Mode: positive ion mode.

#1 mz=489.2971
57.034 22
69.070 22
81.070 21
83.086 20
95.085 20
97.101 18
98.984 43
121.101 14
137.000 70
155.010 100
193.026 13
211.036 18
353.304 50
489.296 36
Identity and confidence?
By mass alone: 97.101 C7H13+, 95.085 C7H11+, 83.086 C6H11+, 81.070 C6H9+, 69.070 C5H9+, 57.034 C3H5O+. Ranked ion formulas (unconfirmed): C25H46O7P+ (score 0.50, explains 100%). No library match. It comes off at 7.0 min.

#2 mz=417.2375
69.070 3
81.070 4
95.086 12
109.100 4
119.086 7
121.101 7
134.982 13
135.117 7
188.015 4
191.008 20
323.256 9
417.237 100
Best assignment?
C19H39NaO6P+; most likely C19H39O6P as [M+Na]+. No structure assigned. This scan alone may not settle the call. (p = 0.76). It comes off at 6.7 min.
Peak formulas, by exact mass: 417.237 C19H39NaO6P+ precursor | 323.256 C18H36NaO3+ (CH3O3P lost) | 191.008 C4H9NaO5P+ | 134.982 CH5NaO4P+ | 119.086 C9H11+ | 109.100 C8H13+ | 95.086 C7H11+ | 81.070 C6H9+ | 69.070 C5H9+

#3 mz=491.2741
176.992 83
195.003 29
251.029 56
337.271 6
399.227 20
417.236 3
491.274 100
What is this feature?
Probably LPG O-16:1, C22H45O8P, as [M+Na]+. (p = 0.70). It comes off at 6.5 min.
Peak formulas, by exact mass: 491.274 C22H45NaO8P+ precursor | 399.227 C19H37NaO5P+ (C3H8O3 lost) | 337.271 C19H38NaO3+ (C3H7O5P lost) | 251.029 C6H13NaO7P+ | 195.003 C3H9NaO6P+ | 176.992 C3H7NaO5P+

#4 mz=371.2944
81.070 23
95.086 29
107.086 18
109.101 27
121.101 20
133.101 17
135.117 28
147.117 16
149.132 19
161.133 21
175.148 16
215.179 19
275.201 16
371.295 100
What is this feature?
Likely Methyl Deoxycholate, COC(=O)CCC(C)C1CCC2C3CCC4CC(O)CCC4(C)C3CC(O)C12C or a close isomer (C25H42O4, [M+H-2H2O]+). Likely class: Steroids and steroid derivatives. (p = 0.84). It comes off at 6.8 min.
Peak formulas, by exact mass: 371.295 C25H39O2+ precursor | 275.201 C18H27O2+ (C7H12 lost) | 215.179 C16H23+ (C9H16O2 lost) | 175.148 C13H19+ (C12H20O2 lost) | 161.133 C12H17+ | 149.132 C11H17+ | 147.117 C11H15+ | 133.101 C10H13+ | 109.101 C8H13+ | 107.086 C8H11+ | 95.086 C7H11+ | 81.070 C6H9+
Ranked candidates: Methyl Deoxycholate, COC(=O)CCC(C)C1CCC2C3CCC4CC(O)CCC4(C)C3CC(O)C12C as [M+H-2H2O]+ (0.48) | COC(=O)CCC(C)C1CCC2C3C(O)CC4CC(O)CCC4(C)C3CCC12C as [M+H-2H2O]+ (0.06) | COC(=O)CCC(C)C1CCC2C3CCC4C=CCCC4(C)C3CC(O)C12C as [M+H-H2O]+ (0.05) | COC(=O)CCC(C)C1CCC2C3CCC4CC(O)CCC4(C)C3C(O)CC12C as [M+H-2H2O]+ (0.05) | CC(CCC(=O)O)C1(C)CCC2C3C(O)CC4CC(O)CCC4(C)C3CCC21C as [M+H-2H2O]+ (0.03) | not listed (0.33)

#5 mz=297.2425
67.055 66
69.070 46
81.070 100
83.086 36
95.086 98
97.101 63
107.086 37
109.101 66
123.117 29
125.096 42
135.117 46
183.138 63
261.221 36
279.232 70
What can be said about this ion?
Tentatively the lipid FA 18:1;O2 (C18H34O4, [M+H-H2O]+). (p = 0.54). It comes off at 6.9 min.
Peak formulas, by exact mass: 279.232 C18H31O2+ (H2O lost) | 261.221 C18H29O+ (2 H2O lost) | 183.138 C11H19O2+ (C7H14O lost) | 125.096 C8H13O+ (C10H20O2 lost) | 123.117 C9H15+ (C9H18O3 lost) | 109.101 C8H13+ (C10H20O3 lost) | 107.086 C8H11+ (C10H22O3 lost) | 97.101 C7H13+ | 95.086 C7H11+ | 83.086 C6H11+ | 81.070 C6H9+ | 69.070 C5H9+ | 67.055 C5H7+

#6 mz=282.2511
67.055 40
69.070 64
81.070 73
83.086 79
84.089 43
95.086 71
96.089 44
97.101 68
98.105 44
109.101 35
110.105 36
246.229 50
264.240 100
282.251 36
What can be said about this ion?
Best ion formula, uncertain: C18H33O2+. The selected precursor is its M+1 isotope peak. (p = 0.88). It comes off at 6.9 min.

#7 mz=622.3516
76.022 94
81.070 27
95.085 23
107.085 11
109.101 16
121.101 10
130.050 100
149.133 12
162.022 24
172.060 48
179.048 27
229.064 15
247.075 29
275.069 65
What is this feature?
C32H52N3O7S+; most likely C32H51N3O7S as [M+H]+. No structure assigned. (p = 0.76). It comes off at 6.7 min.
Peak formulas, by exact mass: 172.060 C7H10NO4+ | 162.022 C5H8NO3S+ | 149.133 C11H17+ | 130.050 C5H8NO3+ | 109.101 C8H13+ | 107.085 C8H11+ | 95.085 C7H11+ | 81.070 C6H9+ | 76.022 C2H6NS+
Ranked candidates for C32H51N3O7S [M+H]+: CC(=O)NC(CCC(=O)NC(CS)C(=O)NCC(=O)OCC=C(C)CCC=C(C)CCC=C(C)CCC=C(C)C)C(=O)O (in silico) (0.08) | CC(=O)NC(CCC(=O)NC(CSCC=C(C)CCC=C(C)CCC=C(C)CCC=C(C)C)C(=O)NCC(=O)O)C(=O)O (in silico) (0.03) | not listed (0.89)

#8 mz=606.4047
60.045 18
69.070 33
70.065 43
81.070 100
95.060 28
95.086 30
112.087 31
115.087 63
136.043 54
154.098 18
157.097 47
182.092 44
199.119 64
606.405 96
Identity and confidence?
C32H56N5O4S+; most likely C32H55N5O4S as [M+H]+. No structure assigned. Likely class: Polypeptides. (p = 0.87). It comes off at 6.8 min.
Peak formulas, by exact mass: 606.405 C32H56N5O4S+ precursor | 199.119 C8H15N4O2+ | 182.092 C8H12N3O2+ | 157.097 C7H13N2O2+ | 154.098 C7H12N3O+ | 136.043 C4H10NO2S+ | 115.087 C5H11N2O+ | 112.087 C5H10N3+ | 95.086 C7H11+ | 95.060 C5H7N2+ | 81.070 C6H9+ | 70.065 C4H8N+ | 69.070 C5H9+ | 60.045 C2H6NO+
Ranked candidates for C32H55N5O4S [M+H]+: COC(=O)C(CSCC=C(C)CCC=C(C)CCC=C(C)CCC=C(C)C)NC(=O)C(CCCN=C(N)N)NC(C)=O (in silico) (0.16) | not listed (0.84)

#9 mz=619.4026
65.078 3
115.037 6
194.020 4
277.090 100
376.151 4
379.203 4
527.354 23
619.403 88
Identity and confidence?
Ranked ion formulas (unconfirmed): C36H59O6S+ (score 0.63, explains 68%). The first would be C36H58O6S as [M+H]+. Assuming C36H59O6S+: fragment formulas: 527.354 C33H51O3S+, 277.090 C15H17O3S+. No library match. It comes off at 6.8 min.

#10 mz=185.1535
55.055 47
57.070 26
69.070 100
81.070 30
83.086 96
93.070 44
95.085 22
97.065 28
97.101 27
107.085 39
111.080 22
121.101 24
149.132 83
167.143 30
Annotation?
Likely delta-Undecalactone, CCCCCCC1CCCC(=O)O1 or a close isomer (C11H20O2, [M+H]+). (p = 0.80). It comes off at 7.0 min.
Peak formulas, by exact mass: 167.143 C11H19O+ (H2O lost) | 149.132 C11H17+ (2 H2O lost) | 111.080 C7H11O+ (C4H10O lost) | 107.085 C8H11+ (C3H10O2 lost) | 97.101 C7H13+ (C4H8O2 lost) | 97.065 C6H9O+ (C5H12O lost) | 95.085 C7H11+ (C4H10O2 lost) | 93.070 C7H9+ (C4H12O2 lost) | 83.086 C6H11+ (C5H10O2 lost) | 81.070 C6H9+ (C5H12O2 lost) | 69.070 C5H9+ (C6H12O2 lost) | 57.070 C4H9+ (C7H12O2 lost) | 55.055 C4H7+ (C7H14O2 lost)
Ranked candidates: delta-Undecalactone, CCCCCCC1CCCC(=O)O1 as [M+H]+ (0.25) | 11-hydroxyundecanoic acid, O=C(O)CCCCCCCCCCO as [M+H-H2O]+ (0.06) | CCCCCCC1(C)CCC(=O)O1 as [M+H]+ (0.04) | not listed (0.65)

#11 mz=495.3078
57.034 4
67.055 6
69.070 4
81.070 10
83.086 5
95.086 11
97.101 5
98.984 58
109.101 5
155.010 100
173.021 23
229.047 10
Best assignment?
C24H48O8P+; most likely C24H47O8P as [M+H]+. No structure assigned. Likely class: Glycerophospholipids. (p = 0.99). It comes off at 6.7 min.
Peak formulas, by exact mass: 229.047 C6H14O7P+ | 173.021 C3H10O6P+ | 155.010 C3H8O5P+ | 109.101 C8H13+ | 98.984 H4O4P+ | 97.101 C7H13+ | 95.086 C7H11+ | 83.086 C6H11+ | 81.070 C6H9+ | 69.070 C5H9+ | 67.055 C5H7+

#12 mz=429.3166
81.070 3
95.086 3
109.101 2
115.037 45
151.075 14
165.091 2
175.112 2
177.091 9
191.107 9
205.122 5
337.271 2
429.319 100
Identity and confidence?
By mass alone: 151.075 C9H11O2+, 95.086 C7H11+, 81.070 C6H9+. No confident formula. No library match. It comes off at 6.8 min.

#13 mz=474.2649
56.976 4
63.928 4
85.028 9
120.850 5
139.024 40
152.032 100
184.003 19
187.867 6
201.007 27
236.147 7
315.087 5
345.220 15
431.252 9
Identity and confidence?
C25H41NNaO4S+; most likely C25H41NO4S as [M+Na]+. No structure assigned. Likely class: Prenol lipids. (p = 0.86). It comes off at 6.7 min.
Peak formulas, by exact mass: 236.147 C14H22NS+ | 152.032 C5H7NNaO3+ | 85.028 C4H5O2+ | 56.976 H2NaS+
Ranked candidates for C25H41NO4S [M+Na]+: CC(=O)NC(CS(=O)CC=C(C)CCC=C(C)CCC=C(C)CCC=C(C)C)C(=O)O (0.48) | not listed (0.52)

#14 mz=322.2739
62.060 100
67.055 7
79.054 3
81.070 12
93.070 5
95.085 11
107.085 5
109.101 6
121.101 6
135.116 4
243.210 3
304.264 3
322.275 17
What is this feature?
Tentatively the lipid NAE 18:3 (C20H35NO2, [M+H]+). (p = 0.98). It comes off at 6.6 min.
Peak formulas, by exact mass: 322.275 C20H36NO2+ precursor | 109.101 C8H13+ | 107.085 C8H11+ | 95.085 C7H11+ | 93.070 C7H9+ | 81.070 C6H9+ | 67.055 C5H7+ | 62.060 C2H8NO+

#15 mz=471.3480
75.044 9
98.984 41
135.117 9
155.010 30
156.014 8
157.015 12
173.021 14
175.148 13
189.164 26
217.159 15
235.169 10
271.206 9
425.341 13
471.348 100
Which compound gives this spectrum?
Ion formula C30H47O4+; adduct and structure open. (p = 1.00). It comes off at 6.5 min.
Peak formulas, by exact mass: 471.348 C30H47O4+ precursor | 425.341 C29H45O2+ (CH2O2 lost) | 271.206 C19H27O+ | 235.169 C15H23O2+ | 217.159 C15H21O+ | 189.164 C14H21+ | 175.148 C13H19+ | 75.044 C3H7O2+

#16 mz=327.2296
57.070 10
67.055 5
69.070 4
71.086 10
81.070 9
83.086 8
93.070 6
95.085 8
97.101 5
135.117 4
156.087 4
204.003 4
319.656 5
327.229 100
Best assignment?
Best ion formula, uncertain: C20H32NaO2+. Another ion of the same compound would help confirm this. (p = 0.89). It comes off at 6.9 min.
Peak formulas, by exact mass: 327.229 C20H32NaO2+ precursor | 97.101 C7H13+ | 95.085 C7H11+ | 93.070 C7H9+ | 83.086 C6H11+ | 81.070 C6H9+ | 71.086 C5H11+ | 69.070 C5H9+ | 67.055 C5H7+ | 57.070 C4H9+

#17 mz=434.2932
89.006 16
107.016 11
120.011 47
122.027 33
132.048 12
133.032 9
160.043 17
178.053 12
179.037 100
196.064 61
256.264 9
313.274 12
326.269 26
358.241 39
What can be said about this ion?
[M+H]+ of C22H43NO5S; a weak lead is CCCCCCCCCCCCCCCC(=O)NC(CSCC(O)CO)C(=O)O or something close to it. Likely class: Carboxylic acids and derivatives. (p = 0.51). It comes off at 6.8 min.
Peak formulas, by exact mass: 358.241 C19H36NO3S+ (C3H8O2 lost) | 326.269 C19H36NO3+ (C3H8O2S lost) | 313.274 C19H37O3+ (C3H7NO2S lost) | 256.264 C16H34NO+ (C6H10O4S lost) | 196.064 C6H14NO4S+ | 179.037 C6H11O4S+ | 178.053 C6H12NO3S+ | 160.043 C6H10NO2S+ | 133.032 C5H9O2S+ | 132.048 C5H10NOS+ | 122.027 C3H8NO2S+ | 120.011 C3H6NO2S+ | 107.016 C3H7O2S+ | 89.006 C3H5OS+
Ranked candidates for C22H43NO5S [M+H]+: CCCCCCCCCCCCCCCC(=O)NC(CSCC(O)CO)C(=O)O (0.51) | CCCCCCCCCCCCCCCC(=O)NC(CSC(CO)CO)C(=O)O (0.09) | not listed (0.40)

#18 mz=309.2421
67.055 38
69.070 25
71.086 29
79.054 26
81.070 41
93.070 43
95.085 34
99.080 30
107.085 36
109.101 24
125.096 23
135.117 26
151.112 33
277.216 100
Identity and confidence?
Tentatively the lipid FA 18:3;O methyl ester (C19H32O3, [M+H]+). (p = 0.63). It comes off at 6.5 min.
Peak formulas, by exact mass: 277.216 C18H29O2+ (CH4O lost) | 151.112 C10H15O+ (C9H18O2 lost) | 125.096 C8H13O+ (C11H20O2 lost) | 109.101 C8H13+ | 107.085 C8H11+ | 99.080 C6H11O+ | 95.085 C7H11+ | 93.070 C7H9+ | 81.070 C6H9+ | 79.054 C6H7+ | 71.086 C5H11+ | 69.070 C5H9+ | 67.055 C5H7+

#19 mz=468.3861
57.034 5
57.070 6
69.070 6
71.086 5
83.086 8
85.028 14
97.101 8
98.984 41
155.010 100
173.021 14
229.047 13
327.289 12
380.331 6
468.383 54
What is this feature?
By mass alone: 97.101 C7H13+, 85.028 C4H5O2+, 83.086 C6H11+, 69.070 C5H9+, 57.034 C3H5O+. No confident formula. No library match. It comes off at 6.5 min.

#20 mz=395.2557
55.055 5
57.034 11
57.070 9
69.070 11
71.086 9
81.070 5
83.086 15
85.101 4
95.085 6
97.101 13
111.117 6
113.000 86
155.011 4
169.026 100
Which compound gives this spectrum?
Tentatively the lipid LPA O-16:1 (C19H39O6P, [M+H]+). This scan alone may not settle the call. (p = 0.53). It comes off at 6.7 min.
Peak formulas, by exact mass: 169.026 C4H10O5P+ | 113.000 CH6O4P+ | 111.117 C8H15+ | 97.101 C7H13+ | 95.085 C7H11+ | 85.101 C6H13+ | 83.086 C6H11+ | 81.070 C6H9+ | 71.086 C5H11+ | 69.070 C5H9+ | 57.070 C4H9+ | 57.034 C3H5O+ | 55.055 C4H7+

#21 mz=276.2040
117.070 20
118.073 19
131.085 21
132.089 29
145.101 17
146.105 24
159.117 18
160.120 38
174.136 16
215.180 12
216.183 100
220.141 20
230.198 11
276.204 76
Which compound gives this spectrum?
Best ion formula, uncertain: C18H27O2+. The selected precursor is its M+1 isotope peak. It comes off at 6.7 min.

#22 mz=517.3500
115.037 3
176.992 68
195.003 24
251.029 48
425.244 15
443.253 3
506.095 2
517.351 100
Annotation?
Best ion formula, uncertain: C29H50NaO6+. Another ion of the same compound would help confirm this. It comes off at 6.8 min.

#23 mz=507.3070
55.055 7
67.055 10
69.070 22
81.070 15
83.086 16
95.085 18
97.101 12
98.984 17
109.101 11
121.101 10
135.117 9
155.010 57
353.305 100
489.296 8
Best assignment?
Ranked ion formulas (unconfirmed): C25H48O8P+ (score 0.54, explains 100%). The first would be C25H47O8P as [M+H]+. Assuming C25H48O8P+: fragment formulas: 489.296 C25H46O7P+, 353.305 C22H41O3+, 155.010 C3H8O5P+, 109.101 C8H13+, 98.984 H4O4P+, 97.101 C7H13+, 95.085 C7H11+, 83.086 C6H11+, 81.070 C6H9+, 69.070 C5H9+, 67.055 C5H7+, 55.055 C4H7+. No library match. It comes off at 7.0 min.

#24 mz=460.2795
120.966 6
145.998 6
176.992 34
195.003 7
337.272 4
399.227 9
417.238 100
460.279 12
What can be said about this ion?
Tentatively the lipid LPE O-16:1 (C21H44NO6P, [M+Na]+). (p = 0.54). It comes off at 6.4 min.
Peak formulas, by exact mass: 460.279 C21H44NNaO6P+ precursor | 417.238 C19H39NaO6P+ (C2H5N lost) | 399.227 C19H37NaO5P+ (C2H7NO lost) | 337.272 C19H38NaO3+ (C2H6NO3P lost) | 195.003 C3H9NaO6P+ | 176.992 C3H7NaO5P+ | 145.998 C2H6NNaO3P+

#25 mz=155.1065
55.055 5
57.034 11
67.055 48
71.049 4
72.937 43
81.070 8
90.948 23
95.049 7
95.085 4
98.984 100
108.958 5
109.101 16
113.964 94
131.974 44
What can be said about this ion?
C9H15O2+; most likely C9H14O2 as [M+H]+. No structure assigned. Much of the strong signal is not assigned to this ion. It comes off at 6.7 min.

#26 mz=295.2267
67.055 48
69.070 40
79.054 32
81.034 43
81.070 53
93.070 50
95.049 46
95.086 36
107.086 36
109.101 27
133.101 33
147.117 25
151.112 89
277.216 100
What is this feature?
Tentatively the lipid FA 18:3;O (C18H30O3, [M+H]+). (p = 0.56). It comes off at 6.6 min.
Peak formulas, by exact mass: 277.216 C18H29O2+ (H2O lost) | 151.112 C10H15O+ (C8H16O2 lost) | 147.117 C11H15+ (C7H16O3 lost) | 133.101 C10H13+ (C8H18O3 lost) | 109.101 C8H13+ (C10H18O3 lost) | 107.086 C8H11+ (C10H20O3 lost) | 95.086 C7H11+ | 95.049 C6H7O+ | 93.070 C7H9+ | 81.070 C6H9+ | 81.034 C5H5O+ | 79.054 C6H7+ | 69.070 C5H9+ | 67.055 C5H7+

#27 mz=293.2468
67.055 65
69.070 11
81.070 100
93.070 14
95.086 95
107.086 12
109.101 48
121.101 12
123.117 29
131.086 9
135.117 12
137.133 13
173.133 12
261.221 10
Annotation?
Tentatively the lipid FA 18:3 methyl ester (C19H32O2, [M+H]+). (p = 0.59). It comes off at 7.0 min.
Peak formulas, by exact mass: 261.221 C18H29O+ (CH4O lost) | 137.133 C10H17+ (C9H16O2 lost) | 131.086 C10H11+ (C9H22O2 lost) | 123.117 C9H15+ (C10H18O2 lost) | 109.101 C8H13+ (C11H20O2 lost) | 107.086 C8H11+ (C11H22O2 lost) | 95.086 C7H11+ (C12H22O2 lost) | 93.070 C7H9+ | 81.070 C6H9+ | 69.070 C5H9+ | 67.055 C5H7+

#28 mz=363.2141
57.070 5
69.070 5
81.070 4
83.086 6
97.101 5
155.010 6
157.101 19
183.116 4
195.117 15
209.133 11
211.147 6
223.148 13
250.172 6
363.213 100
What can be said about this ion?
C19H32NaO5+; most likely C19H32O5 as [M+Na]+. No structure assigned. Another ion of the same compound would help confirm this. (p = 0.81). It comes off at 6.9 min.
Peak formulas, by exact mass: 363.213 C19H32NaO5+ precursor | 223.148 C17H19+ (C2H13NaO5 lost) | 211.147 C16H19+ (C3H13NaO5 lost) | 209.133 C16H17+ (C3H15NaO5 lost) | 195.117 C15H15+ (C4H17NaO5 lost) | 183.116 C14H15+ (C5H17NaO5 lost) | 157.101 C12H13+ | 97.101 C7H13+ | 83.086 C6H11+ | 81.070 C6H9+ | 69.070 C5H9+ | 57.070 C4H9+

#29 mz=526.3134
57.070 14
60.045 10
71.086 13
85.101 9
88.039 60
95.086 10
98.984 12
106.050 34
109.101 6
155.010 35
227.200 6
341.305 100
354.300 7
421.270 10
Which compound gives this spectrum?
Tentatively the lipid LPS 18:0 (C24H48NO9P, [M+H]+). (p = 0.70). It comes off at 6.8 min.
Peak formulas, by exact mass: 354.300 C21H40NO3+ (C3H9O6P lost) | 341.305 C21H41O3+ (C3H8NO6P lost) | 227.200 C14H27O2+ | 155.010 C3H8O5P+ | 109.101 C8H13+ | 106.050 C3H8NO3+ | 98.984 H4O4P+ | 95.086 C7H11+ | 88.039 C3H6NO2+ | 85.101 C6H13+ | 71.086 C5H11+ | 60.045 C2H6NO+ | 57.070 C4H9+

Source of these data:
Source given for the study: environmental samples
Mass spectrometer: Q Exactive
Sample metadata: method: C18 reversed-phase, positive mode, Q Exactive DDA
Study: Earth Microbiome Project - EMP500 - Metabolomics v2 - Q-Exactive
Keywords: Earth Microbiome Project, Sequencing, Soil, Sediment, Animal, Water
